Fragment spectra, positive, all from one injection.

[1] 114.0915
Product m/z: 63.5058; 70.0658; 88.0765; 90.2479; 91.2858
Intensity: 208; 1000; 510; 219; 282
annotation: -; C4H8N+ (C2H4O lost); C4H10NO+ (C2H2 lost); -; -
ID: Ion C6H12NO+, likely [M+H]+ of C6H11NO; structure open. (p = 0.86) The spectrum may be mixed. Eluted at 20.2 min. Collision energy 35.
Chance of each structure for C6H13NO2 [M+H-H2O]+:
  4-(2-Hydroxyethyl)morpholine, OCCN1CCOCC1 16%
  none of these 84%

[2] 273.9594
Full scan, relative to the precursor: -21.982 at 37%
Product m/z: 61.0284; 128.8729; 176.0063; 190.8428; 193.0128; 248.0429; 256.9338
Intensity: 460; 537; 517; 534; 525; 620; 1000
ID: Ion formula probably C5H6ClN5NaOS2+. A better scan would help confirm this. Eluted at 20.3 min. Collision energy 35.

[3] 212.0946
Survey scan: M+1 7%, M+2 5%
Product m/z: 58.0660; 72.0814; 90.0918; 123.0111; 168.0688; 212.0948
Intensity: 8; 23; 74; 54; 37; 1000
annotation: C3H8N+; C4H10N+; C4H12NO+; C3H7O3S+ (C4H11NO lost); C5H14NO3S+ (C2H4O lost); C7H18NO4S+ (precursor)
ID: Ion formula C7H18NO4S+; adduct and structure open. (p = 1.00). Eluted at 20.3 min. Collision energy 35.
Chance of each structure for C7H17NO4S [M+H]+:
  C[N+](C)(CCO)CCCS(=O)(=O)[O-] 30%
  none of these 70%

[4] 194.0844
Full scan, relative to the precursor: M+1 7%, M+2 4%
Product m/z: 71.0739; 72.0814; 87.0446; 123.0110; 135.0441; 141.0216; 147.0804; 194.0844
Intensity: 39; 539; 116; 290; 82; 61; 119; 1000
annotation: -; C4H10N+; C4H7O2+; C3H7O3S+ (C4H9N lost); -; -; -; C7H16NO3S+ (precursor)
ID: Ion formula probably C7H16NO3S+. (p = 0.77). Eluted at 20.3 min. Collision energy 35.

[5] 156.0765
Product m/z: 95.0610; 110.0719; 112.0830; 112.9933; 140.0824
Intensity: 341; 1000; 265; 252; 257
annotation: C5H7N2+ (CH3NO2 lost); C5H8N3+ (CH2O2 lost); -; -; -
ID: Ion C6H10N3O2+, likely [M+H]+ of C6H9N3O2; structure open. (p = 0.77) The spectrum may be mixed. Eluted at 20.4 min. Collision energy 35.
Chance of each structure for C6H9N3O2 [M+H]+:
  histidine, NC(Cc1c[nH]cn1)C(=O)O 32%
  2-(1H-imidazol-5-yl)-2-(methylamino)acetic acid, CNC(C(=O)O)c1cnc[nH]1 4%
  none of these 64%

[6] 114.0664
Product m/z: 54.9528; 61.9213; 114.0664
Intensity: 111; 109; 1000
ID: Ion formula probably C4H8N3O+. A better scan would help confirm this. The spectrum may be mixed. Eluted at 20.4 min. Collision energy 35.

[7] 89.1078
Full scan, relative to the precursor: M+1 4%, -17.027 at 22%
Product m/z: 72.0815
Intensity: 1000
annotation: C4H10N+ (NH3 lost)
ID: Likely Putrescine, NCCCCN (C4H12N2, [M+H]+). Class: Organonitrogen compounds. (p = 0.90). Eluted at 20.5 min. Collision energy 35.
Chance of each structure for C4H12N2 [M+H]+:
  Putrescine, NCCCCN 90%
  none of these 10%

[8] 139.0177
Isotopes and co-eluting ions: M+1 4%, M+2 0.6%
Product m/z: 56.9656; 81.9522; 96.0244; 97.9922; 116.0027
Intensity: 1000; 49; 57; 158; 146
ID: Likely calcium adduct ion: CaC4H7N2O+. A better scan would help confirm this. (p = 0.90). Eluted at 20.5 min. Collision energy 35.

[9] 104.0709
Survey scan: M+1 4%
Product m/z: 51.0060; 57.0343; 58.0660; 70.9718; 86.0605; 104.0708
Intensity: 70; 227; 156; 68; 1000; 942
annotation: -; C3H5O+ (CH5NO lost); C3H8N+ (CH2O2 lost); -; C4H8NO+ (H2O lost); C4H10NO2+ (precursor)
ID: [M+H]+ of C4H9NO2; best candidate, uncertain: 3-aminoisobutanoic acid, CC(CN)C(=O)O. (p = 0.62). Eluted at 20.5 min. Collision energy 35.
Chance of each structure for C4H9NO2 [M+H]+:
  3-aminoisobutanoic acid, CC(CN)C(=O)O 62%
  none of these 38%

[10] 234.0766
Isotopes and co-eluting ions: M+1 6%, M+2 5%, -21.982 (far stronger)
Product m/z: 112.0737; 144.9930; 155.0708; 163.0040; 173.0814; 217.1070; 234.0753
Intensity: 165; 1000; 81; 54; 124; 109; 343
annotation: C4H11NNaO+; C3H6NaO3S+ (C4H11NO lost); -; C3H8NaO4S+ (C4H9N lost); -; -; C7H17NNaO4S+ (precursor)
ID: [M+Na]+ of C7H17NO4S; best candidate, uncertain: C[N+](C)(CCO)CCCS(=O)(=O)[O-]. Class: Organic sulfonic acids and derivatives. (p = 0.59). Eluted at 20.5 min. Collision energy 35.
Chance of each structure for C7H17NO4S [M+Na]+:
  C[N+](C)(CCO)CCCS(=O)(=O)[O-] 59%
  none of these 41%

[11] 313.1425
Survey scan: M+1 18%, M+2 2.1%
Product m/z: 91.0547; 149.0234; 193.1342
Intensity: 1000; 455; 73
annotation: C7H7+; C8H5O3+; -
ID: [M+H]+ of C19H20O4; probably Benzyl butyl phthalate, CCCCOC(=O)c1ccccc1C(=O)OCc1ccccc1 or a near isomer. Class: Benzene and substituted derivatives. (p = 0.86). Eluted at 20.6 min. Collision energy 35.
Chance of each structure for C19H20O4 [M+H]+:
  Benzyl butyl phthalate, CCCCOC(=O)c1ccccc1C(=O)OCc1ccccc1 86%
  none of these 14%

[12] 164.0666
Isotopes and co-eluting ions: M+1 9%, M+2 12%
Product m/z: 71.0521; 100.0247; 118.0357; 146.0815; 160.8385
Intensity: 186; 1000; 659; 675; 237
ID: Likely magnesium adduct ion: MgC6H10N3O+. A better scan would help confirm this. (p = 0.88). Eluted at 20.6 min. Collision energy 35.

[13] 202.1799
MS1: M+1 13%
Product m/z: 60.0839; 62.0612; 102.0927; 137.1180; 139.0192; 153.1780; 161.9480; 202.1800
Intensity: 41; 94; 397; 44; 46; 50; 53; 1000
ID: Ion formula probably C11H24NO2+. Eluted at 20.7 min. Collision energy 35.

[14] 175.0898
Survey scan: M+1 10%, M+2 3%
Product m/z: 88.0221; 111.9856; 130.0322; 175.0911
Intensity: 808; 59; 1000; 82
annotation: C3H6NS+ (C4H9NO lost); -; C5H8NOS+ (C2H7N lost); C7H15N2OS+ (precursor)
ID: Ion formula probably C7H15N2OS+. (p = 0.64). Eluted at 20.7 min. Collision energy 35.
Chance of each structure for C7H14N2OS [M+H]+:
  N,N-dimethylmorpholine-4-carbothioamide, CN(C)C(=S)N1CCOCC1 36%
  none of these 64%

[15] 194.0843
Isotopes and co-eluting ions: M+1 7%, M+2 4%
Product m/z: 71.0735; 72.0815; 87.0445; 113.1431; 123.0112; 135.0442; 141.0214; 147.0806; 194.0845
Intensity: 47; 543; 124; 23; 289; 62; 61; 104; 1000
annotation: -; C4H10N+; C4H7O2+; -; C3H7O3S+ (C4H9N lost); -; -; -; C7H16NO3S+ (precursor)
ID: Ion C7H16NO3S+, likely [M+H-H2O]+ of C7H17NO4S; structure open. A better scan would help confirm this. (p = 0.71). Eluted at 20.7 min. Collision energy 35.
Chance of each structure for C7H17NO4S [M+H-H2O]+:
  3-[2-hydroxypropyl(methyl)amino]propane-1-sulfonic acid, CC(O)CN(C)CCCS(=O)(=O)O 32%
  none of these 68%

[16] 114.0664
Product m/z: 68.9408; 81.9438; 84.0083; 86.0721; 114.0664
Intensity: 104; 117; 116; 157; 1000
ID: Ion formula probably C4H8N3O+. The spectrum may be mixed. Eluted at 20.8 min. Collision energy 35.

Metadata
Organism: Mus musculus
Acquired on: Thermo Q Exactive Orbitrap
Treatment: 13C-glucose infusion of dam for 3 hours
Health: normal pregnancy (euglycemic)
Genotype: wild type dam
Time: embryonic day 15
Material: fetal brain
Sample: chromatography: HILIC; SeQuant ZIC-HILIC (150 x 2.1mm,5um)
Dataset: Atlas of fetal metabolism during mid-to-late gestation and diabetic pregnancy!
